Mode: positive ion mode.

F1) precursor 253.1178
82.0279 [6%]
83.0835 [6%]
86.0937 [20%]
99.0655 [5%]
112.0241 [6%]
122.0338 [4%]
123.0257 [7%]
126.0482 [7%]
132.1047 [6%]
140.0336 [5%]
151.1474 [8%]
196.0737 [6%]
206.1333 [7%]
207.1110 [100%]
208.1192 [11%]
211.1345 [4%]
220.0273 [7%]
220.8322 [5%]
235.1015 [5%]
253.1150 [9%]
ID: Ion C12H17N2O4+, likely [M+H]+ of C12H16N2O4; structure open. Retention time: 196 s.
Fragment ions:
- 82.0279 C4H4NO+
- 140.0336 C6H6NO3+
- 207.1110 C11H15N2O2+ (loss of CH2O2)
- 208.1192 C11H16N2O2+•
- 253.1150 C12H17N2O4+ precursor

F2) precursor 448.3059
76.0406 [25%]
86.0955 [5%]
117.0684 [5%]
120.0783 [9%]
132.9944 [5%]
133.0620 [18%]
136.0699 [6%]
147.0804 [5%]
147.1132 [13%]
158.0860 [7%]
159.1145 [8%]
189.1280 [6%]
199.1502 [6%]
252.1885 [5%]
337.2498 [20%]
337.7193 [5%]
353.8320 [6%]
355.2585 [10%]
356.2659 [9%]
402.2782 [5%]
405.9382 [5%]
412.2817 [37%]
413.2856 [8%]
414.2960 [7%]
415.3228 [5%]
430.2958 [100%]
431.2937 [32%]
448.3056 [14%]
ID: Composition C26H42NO5+; not identified further. A better scan would help confirm this. Retention time: 197 s.

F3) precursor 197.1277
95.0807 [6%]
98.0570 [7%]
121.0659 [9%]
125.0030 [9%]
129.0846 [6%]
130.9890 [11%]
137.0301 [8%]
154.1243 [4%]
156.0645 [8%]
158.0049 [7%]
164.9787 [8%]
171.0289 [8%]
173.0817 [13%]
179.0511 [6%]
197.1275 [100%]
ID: Ion formula probably C10H17N2O2+. A better scan would help confirm this. Retention time: 201 s.

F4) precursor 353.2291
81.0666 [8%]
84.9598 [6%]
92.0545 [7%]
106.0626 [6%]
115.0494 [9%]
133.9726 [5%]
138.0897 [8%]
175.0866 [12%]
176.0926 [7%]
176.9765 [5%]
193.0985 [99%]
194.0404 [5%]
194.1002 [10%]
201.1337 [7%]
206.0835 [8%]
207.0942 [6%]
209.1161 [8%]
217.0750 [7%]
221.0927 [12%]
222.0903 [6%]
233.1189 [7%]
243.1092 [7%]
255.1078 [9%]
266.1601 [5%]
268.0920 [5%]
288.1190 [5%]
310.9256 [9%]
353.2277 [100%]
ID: Candidate ion formulas, none certain: C15H33N2O7+ (score 0.47, explains 52%). Retention time: 201 s.

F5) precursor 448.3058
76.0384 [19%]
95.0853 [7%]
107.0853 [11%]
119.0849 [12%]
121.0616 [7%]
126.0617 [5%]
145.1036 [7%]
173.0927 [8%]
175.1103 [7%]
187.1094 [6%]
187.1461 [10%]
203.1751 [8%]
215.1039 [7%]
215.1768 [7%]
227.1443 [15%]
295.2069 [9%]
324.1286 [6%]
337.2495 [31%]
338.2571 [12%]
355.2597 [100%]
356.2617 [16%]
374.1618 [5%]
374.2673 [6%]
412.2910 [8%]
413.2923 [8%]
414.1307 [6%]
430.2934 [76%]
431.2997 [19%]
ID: Ion C26H42NO5+, likely [M+H]+ of C26H41NO5; structure open. Likely class: Steroids and steroid derivatives. Retention time: 201 s.
Ranked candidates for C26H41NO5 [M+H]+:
- 7-oxo-glycolithocholate, CC(CCC(=O)NCC(=O)O)C1CCC2C3C(=O)CC4CC(O)CCC4(C)C3CCC12C: 0.13
- CC(CCC(=O)NCC(=O)O)C1CCC2C3CC(=O)C4CC(O)CCC4(C)C3CCC12C (in silico): 0.04
- something else: 0.83
Fragment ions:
- 76.0384 C2H6NO2+
- 95.0853 C7H11+
- 107.0853 C8H11+
- 119.0849 C9H11+
- 175.1103 C12H15O+
- 187.1094 C13H15O+
- 187.1461 C14H19+
- 215.1039 C14H15O2+
- 215.1768 C16H23+
- 337.2495 C24H33O+
- 338.2571 C24H34O+•
- 355.2597 C24H35O2+ (loss of C2H7NO3)
- 374.2673 C23H36NO3+ (loss of C3H6O2)
- 430.2934 C26H40NO4+ (loss of H2O)

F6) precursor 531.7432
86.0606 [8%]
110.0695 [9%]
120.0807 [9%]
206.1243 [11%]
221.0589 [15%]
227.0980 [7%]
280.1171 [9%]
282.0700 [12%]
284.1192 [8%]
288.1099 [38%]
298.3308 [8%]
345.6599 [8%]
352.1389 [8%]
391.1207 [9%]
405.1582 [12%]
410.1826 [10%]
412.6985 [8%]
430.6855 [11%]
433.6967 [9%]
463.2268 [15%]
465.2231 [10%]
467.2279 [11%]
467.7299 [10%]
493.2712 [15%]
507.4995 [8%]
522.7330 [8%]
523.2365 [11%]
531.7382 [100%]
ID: Small ions: 86.0606 C4H8NO+. Retention time: 202 s.

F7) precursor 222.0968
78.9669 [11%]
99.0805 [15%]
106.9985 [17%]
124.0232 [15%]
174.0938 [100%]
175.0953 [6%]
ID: Ion C9H20NOS2+, likely [M+H]+ of C9H19NOS2; structure open. Retention time: 203 s.
Fragment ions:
- 78.9669 CH3S2+
- 99.0805 C6H11O+
- 106.9985 C3H7S2+
- 124.0232 C3H10NS2+ (loss of C6H10O)
- 174.0938 C8H16NOS+ (loss of CH4S)

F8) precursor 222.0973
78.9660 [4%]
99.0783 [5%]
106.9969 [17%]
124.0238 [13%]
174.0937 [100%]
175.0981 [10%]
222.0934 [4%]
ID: Ion C9H20NOS2+, likely [M+H]+ of C9H19NOS2; structure open. Retention time: 204 s.
Fragment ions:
- 78.9660 CH3S2+
- 106.9969 C3H7S2+
- 124.0238 C3H10NS2+ (loss of C6H10O)
- 174.0937 C8H16NOS+ (loss of CH4S)

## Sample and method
Study organism: Homo sapiens
Acquired on: maXis
Extract: SPE, 100% methanol elution
Material: culture supernatant
Medium: brain heart infusion broth
Method: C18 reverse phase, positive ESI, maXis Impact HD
Strain: Megasphaera sp. DNF00872
Setting: anaerobic
Study: HMP cultures full set
Tags: bacteria, cultures, gut
MassIVE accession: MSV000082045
